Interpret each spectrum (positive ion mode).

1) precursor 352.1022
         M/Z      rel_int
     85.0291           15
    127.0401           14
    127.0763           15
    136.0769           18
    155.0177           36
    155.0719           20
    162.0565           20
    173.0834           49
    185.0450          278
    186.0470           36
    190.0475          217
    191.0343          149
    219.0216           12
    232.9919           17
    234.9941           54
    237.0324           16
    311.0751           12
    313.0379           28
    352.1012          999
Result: Tentative composition C14H19NNaO8+. RT 1.2 min.
Peaks: m/z 85.0291 C4H5O2+; m/z 127.0763 C7H11O2+; m/z 173.0834 C11H11NO+•; m/z 185.0450 C8H9O5+; m/z 190.0475 C8H9NNaO3+; m/z 191.0343 C10H7O4+; m/z 352.1012 C14H19NNaO8+ precursor

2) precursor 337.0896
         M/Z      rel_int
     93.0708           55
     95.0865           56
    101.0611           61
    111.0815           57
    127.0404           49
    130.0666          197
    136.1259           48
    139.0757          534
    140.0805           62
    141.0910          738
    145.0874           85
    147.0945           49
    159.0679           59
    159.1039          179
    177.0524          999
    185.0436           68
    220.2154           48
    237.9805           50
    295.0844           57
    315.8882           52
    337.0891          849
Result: C14H18NaO8+; most likely C14H18O8 as [M+Na]+. No structure assigned. A better scan would help confirm this. RT 1.2 min.
Peaks: m/z 93.0708 C7H9+; m/z 95.0865 C7H11+; m/z 111.0815 C7H11O+; m/z 139.0757 C8H11O2+; m/z 141.0910 C8H13O2+; m/z 177.0524 C8H10NaO3+; m/z 185.0436 C8H9O5+; m/z 337.0891 C14H18NaO8+ precursor

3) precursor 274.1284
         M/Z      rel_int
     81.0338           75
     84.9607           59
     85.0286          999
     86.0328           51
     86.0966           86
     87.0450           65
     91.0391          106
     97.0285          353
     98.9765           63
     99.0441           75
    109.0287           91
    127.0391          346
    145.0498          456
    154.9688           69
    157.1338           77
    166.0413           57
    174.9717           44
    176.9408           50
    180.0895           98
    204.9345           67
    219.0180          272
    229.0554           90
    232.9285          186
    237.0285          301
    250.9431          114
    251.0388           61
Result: [M+NH4]+ of C12H16O6; a weak lead is phenylglucoside, OCC1OC(Oc2ccccc2)C(O)C(O)C1O or something close to it. RT 1.1 min.
Chance of each structure for C12H16O6 [M+NH4]+: phenylglucoside, OCC1OC(Oc2ccccc2)C(O)C(O)C1O (65%); none of these (35%)
Peaks: m/z 81.0338 C5H5O+; m/z 85.0286 C4H5O2+; m/z 87.0450 C4H7O2+; m/z 91.0391 C3H7O3+; m/z 97.0285 C5H5O2+; m/z 99.0441 C5H7O2+; m/z 109.0287 C6H5O2+; m/z 127.0391 C6H7O3+; m/z 145.0498 C6H9O4+

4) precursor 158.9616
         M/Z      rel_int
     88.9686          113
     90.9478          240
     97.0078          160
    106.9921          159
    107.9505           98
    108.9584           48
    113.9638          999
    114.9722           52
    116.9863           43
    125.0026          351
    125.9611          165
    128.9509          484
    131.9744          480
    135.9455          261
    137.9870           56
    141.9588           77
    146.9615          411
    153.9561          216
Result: Reads as inorganic or metal-containing ion. RT 1.2 min.

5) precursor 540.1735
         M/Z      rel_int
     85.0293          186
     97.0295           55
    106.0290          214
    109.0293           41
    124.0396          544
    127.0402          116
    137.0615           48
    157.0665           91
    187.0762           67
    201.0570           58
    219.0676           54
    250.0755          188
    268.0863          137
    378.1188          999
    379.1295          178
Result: Mass differences fit C6H10O5 to 378.1188. By mass alone: 124.0396 C6H6NO2+, 85.0293 C4H5O2+. No confident formula. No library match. RT 1.3 min.

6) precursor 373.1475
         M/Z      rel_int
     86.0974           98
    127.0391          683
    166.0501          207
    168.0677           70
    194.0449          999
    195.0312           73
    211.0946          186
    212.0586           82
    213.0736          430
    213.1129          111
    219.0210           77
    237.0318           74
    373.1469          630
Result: Mass differences fit C6H10O5 to 211.0946. By mass alone: 127.0391 C6H7O3+. No confident formula. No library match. RT 1.2 min.

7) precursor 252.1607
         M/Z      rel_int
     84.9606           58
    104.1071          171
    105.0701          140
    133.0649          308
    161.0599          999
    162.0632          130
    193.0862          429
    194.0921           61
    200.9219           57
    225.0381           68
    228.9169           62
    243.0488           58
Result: Tentative composition C14H22NO3+. RT 1.2 min.

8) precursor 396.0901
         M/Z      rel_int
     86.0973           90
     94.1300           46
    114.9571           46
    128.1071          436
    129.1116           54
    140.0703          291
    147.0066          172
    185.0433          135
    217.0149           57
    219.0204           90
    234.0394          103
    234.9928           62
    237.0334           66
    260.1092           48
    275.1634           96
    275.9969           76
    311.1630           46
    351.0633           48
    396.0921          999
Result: Tentative composition C15H19NNaO10+. A better scan would help confirm this. RT 1.2 min.
Chance of each structure for C15H19NO10 [M+Na]+: DIMBOA + O-Hex, COc1ccc2c(c1)OC(OC1OC(CO)C(O)C(O)C1O)C(=O)N2O (19%); none of these (81%)
Peaks: m/z 86.0973 C5H12N+; m/z 128.1071 C7H14NO+; m/z 140.0703 C7H10NO2+; m/z 234.0394 C11H8NO5+; m/z 275.9969 C6H7NNaO10+; m/z 396.0921 C15H19NNaO10+ precursor

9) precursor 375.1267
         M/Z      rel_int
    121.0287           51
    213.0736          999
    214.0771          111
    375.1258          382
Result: Tentative composition C14H24NaO10+. RT 1.3 min.
Peaks: m/z 121.0287 C7H5O2+; m/z 213.0736 C8H14NaO5+; m/z 375.1258 C14H24NaO10+ precursor

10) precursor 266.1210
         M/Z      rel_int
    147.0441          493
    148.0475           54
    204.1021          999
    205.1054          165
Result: C14H20NO2S+; most likely C14H20NO2S as [M]+. No structure assigned. RT 1.2 min.
Chance of each structure for C14H20NO2S [M]+: C[S+](C)CCCNC(=O)C=Cc1ccc(O)cc1 (in silico) (24%); none of these (76%)
Peaks: m/z 147.0441 C9H7O2+; m/z 204.1021 C12H14NO2+ (loss of C2H6S)

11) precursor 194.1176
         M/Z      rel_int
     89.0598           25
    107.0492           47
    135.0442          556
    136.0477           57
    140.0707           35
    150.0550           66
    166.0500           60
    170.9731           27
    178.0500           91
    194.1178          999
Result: C11H16NO2+; most likely C11H15NO2 as [M+H]+. No structure assigned. RT 1.3 min.
Peaks: m/z 107.0492 C7H7O+ (loss of C4H9NO); m/z 135.0442 C8H7O2+ (loss of C3H9N); m/z 140.0707 C7H10NO2+ (loss of C4H6); m/z 150.0550 C8H8NO2+ (loss of C3H8); m/z 194.1178 C11H16NO2+ precursor

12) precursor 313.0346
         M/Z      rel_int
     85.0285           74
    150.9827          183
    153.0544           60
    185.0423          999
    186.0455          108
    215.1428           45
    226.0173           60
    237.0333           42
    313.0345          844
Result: C11H14NaO7S+; most likely C11H14O7S as [M+Na]+. No structure assigned. RT 1.2 min.
Chance of each structure for C11H14O7S [M+Na]+: O=C(OC1OC(CO)C(O)C(O)C1O)c1cccs1 (in silico) (19%); none of these (81%)
Peaks: m/z 85.0285 C4H5O2+; m/z 150.9827 C5H4NaO2S+; m/z 153.0544 C8H9O3+; m/z 185.0423 C6H10NaO5+; m/z 313.0345 C11H14NaO7S+ precursor

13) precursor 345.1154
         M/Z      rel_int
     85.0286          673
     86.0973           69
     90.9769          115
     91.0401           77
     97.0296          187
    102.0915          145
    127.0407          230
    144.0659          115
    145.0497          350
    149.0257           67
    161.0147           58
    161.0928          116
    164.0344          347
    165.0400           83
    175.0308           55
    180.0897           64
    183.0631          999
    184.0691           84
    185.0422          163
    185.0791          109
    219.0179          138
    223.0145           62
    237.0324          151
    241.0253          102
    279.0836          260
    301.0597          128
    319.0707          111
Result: Tentative composition C13H22NaO9+. A better scan would help confirm this. RT 1.2 min.
Peaks: m/z 85.0286 C4H5O2+; m/z 145.0497 C6H9O4+; m/z 161.0928 C9H14NaO+; m/z 183.0631 C7H12NaO4+; m/z 185.0422 C6H10NaO5+; m/z 185.0791 C7H14NaO4+

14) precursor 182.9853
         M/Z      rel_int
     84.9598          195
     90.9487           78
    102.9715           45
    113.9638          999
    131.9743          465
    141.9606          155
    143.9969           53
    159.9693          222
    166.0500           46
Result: Reads as inorganic or metal-containing ion. RT 1.2 min.

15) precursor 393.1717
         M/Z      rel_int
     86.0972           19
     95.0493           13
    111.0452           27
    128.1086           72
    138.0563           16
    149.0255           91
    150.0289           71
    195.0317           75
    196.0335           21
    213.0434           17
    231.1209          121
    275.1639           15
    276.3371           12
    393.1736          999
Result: By mass alone: 95.0493 C6H7O+, 86.0972 C5H12N+. Often a marker: 86.0972 (leucine or isoleucine immonium); isomers are possible. No confident formula. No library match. RT 1.3 min.

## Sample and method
Species: Zea mays with Bacillus subtilis
Acquired on: Q-Exactive
Preparation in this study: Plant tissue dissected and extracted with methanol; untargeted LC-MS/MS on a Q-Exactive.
Extract: methanol
Treatment: Bacillus subtilis inoculation
Material: corn plant tissue
Data set: Corn-Bacillus Interaction V
Tags: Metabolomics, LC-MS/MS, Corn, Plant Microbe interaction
